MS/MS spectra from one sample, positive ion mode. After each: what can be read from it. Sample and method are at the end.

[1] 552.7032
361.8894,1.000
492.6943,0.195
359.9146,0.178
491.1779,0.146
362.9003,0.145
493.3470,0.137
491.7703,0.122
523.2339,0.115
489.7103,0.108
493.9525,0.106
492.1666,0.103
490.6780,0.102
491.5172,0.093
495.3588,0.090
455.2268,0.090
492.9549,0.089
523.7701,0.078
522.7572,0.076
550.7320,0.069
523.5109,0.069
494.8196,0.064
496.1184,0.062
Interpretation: Likely inorganic or metal-containing ion. Elutes at 18.5 min.

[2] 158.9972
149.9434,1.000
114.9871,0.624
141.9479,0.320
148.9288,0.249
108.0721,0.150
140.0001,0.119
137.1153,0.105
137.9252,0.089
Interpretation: Likely inorganic or metal-containing ion. Elutes at 18.9 min.

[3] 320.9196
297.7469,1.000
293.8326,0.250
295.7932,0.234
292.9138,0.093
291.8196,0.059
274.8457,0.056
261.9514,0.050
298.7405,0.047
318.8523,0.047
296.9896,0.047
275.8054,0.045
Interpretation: Likely inorganic or metal-containing ion. Elutes at 19.0 min.

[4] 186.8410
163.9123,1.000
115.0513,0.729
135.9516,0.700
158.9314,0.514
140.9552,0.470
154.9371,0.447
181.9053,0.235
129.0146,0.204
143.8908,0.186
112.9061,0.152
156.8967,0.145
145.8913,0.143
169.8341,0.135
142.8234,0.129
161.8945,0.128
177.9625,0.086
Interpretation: Likely inorganic or metal-containing ion. Elutes at 19.2 min.

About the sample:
Source: Fungi
MS platform: amaZon X
Preparation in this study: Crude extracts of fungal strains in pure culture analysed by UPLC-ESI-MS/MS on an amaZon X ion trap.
Sample metadata: setting: root endosphere isolate; material: crude extract of pure fungal culture; method: UPLC-ESI-MS/MS, amaZon X
Title: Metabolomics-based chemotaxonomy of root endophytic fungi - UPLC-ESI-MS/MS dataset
Tags: Endophytes, Fungi
